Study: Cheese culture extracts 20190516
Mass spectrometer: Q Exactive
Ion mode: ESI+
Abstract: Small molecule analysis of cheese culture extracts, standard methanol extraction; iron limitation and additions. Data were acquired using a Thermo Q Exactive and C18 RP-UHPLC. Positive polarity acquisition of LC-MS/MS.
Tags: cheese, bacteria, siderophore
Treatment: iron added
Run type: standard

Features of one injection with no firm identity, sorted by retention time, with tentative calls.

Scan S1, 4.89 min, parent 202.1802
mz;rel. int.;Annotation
202.1803;100;precursor
102.0915;35;C5H12NO+
62.0605;15;C2H8NO+
57.0704;11;C4H9+
85.0649;10;C5H9O+
80.9482;6;
82.9451;5;
157.8947;3;
123.1165;3;C9H15+ loss of C2H9NO2
73.9504;3;
53.9538;3;
57.9532;2;
-> Tentatively 4-Hydroxy-1-(2-hydroxyethyl)-2,2,6,6-tetramethylpiperidine, CC1(C)CC(O)CC(C)(C)N1CCO or a related isomer (C11H23NO2, [M+H]+). Likely class: Piperidines.
Chance of each structure for C11H23NO2 [M+H]+: 4-Hydroxy-1-(2-hydroxyethyl)-2,2,6,6-tetramethylpiperidine, CC1(C)CC(O)CC(C)(C)N1CCO: 0.37 | 1-(2-hydroxyethyl)-2,2,5,6-tetramethylpiperidin-4-ol, CC1C(O)CC(C)(C)N(CCO)C1C: 0.04 | 1-(2-hydroxyethyl)-2,2,5,5-tetramethylpiperidin-4-ol, CC1(C)CN(CCO)C(C)(C)CC1O: 0.04 | something else: 0.55

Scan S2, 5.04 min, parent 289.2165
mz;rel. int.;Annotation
289.2166;100;precursor
90.9767;55;
261.2219;41;C18H29O+ loss of CO
107.0857;24;C8H11+
119.0854;20;C9H11+
93.0699;20;C7H9+
81.0703;18;C6H9+
177.1281;17;C12H17O+
121.0652;17;C8H9O+
95.0856;16;C7H11+
163.1120;15;C11H15O+
220.9351;15;
131.0858;14;C10H11+
232.0380;14;
121.1016;13;C9H13+
79.0544;13;C6H7+
80.9479;12;
145.1019;11;C11H13+
69.0704;11;C5H9+
109.1014;9;C8H13+
55.0548;9;C4H7+
135.0803;8;C9H11O+
105.0702;8;C8H9+
165.1273;8;C11H17O+
135.1171;7;C10H15+
233.1880;7;
271.2066;7;C19H27O+ loss of H2O
161.1330;7;C12H17+
83.0854;7;C6H11+
243.2104;7;C18H27+ loss of CH2O2
173.1323;7;C13H17+
91.0545;7;C7H7+
133.1015;6;C10H13+
147.1165;6;C11H15+
187.1480;6;C14H19+
107.0792;6;
-> The ion is C19H29O2+.

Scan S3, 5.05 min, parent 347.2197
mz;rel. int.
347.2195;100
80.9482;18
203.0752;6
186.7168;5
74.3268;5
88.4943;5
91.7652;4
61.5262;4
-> Best ion formula, uncertain: C19H32NaO4+. Another ion of the same compound would help confirm this.

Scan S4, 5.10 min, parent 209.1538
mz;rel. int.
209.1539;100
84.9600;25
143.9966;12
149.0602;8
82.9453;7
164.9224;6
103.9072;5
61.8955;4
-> Best ion formula, uncertain: C13H21O2+.

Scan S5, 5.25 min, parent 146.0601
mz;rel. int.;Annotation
118.0652;100;C8H8N+ loss of CO
146.0602;43;precursor
123.9644;24;
121.9663;13;
119.0687;4;
91.0541;4;
64.9278;3;
62.9294;3;
105.9635;2;
86.0969;2;
84.9598;1;
100.1125;1;
-> Best ion formula, uncertain: C9H8NO+. This spectrum alone may not be enough to confirm it.

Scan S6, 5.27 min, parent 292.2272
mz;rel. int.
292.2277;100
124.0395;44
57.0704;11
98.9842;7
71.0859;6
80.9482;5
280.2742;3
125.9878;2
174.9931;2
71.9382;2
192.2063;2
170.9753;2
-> Formula candidates: C18H30NO2+ (48% of fragment height). The first would be C18H29NO2 as [M+H]+. If C18H30NO2+: fragment formulas: 124.0395 C6H6NO2+, 71.0859 C5H11+, 57.0704 C4H9+.

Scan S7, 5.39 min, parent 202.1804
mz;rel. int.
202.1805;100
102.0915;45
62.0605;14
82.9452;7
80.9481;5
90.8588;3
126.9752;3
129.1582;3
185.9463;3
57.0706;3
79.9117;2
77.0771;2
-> By mass alone: 102.0915 C5H12NO+, 62.0605 C2H8NO+. Formula candidates: C11H24NO2+ (39% of fragment height).

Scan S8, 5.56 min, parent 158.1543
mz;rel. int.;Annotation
158.1543;100;precursor
102.0914;27;C5H12NO+ loss of C4H8
72.0448;23;C3H6NO+ loss of C6H14
76.9283;22;
114.0551;10;
90.9770;8;
57.0705;6;C4H9+
58.0658;5;C3H8N+
86.0960;4;C5H12N+ loss of C4H8O
84.0169;3;
60.9065;3;
57.0454;3;
-> C9H20NO+; most likely C9H19NO as [M+H]+. No structure assigned.
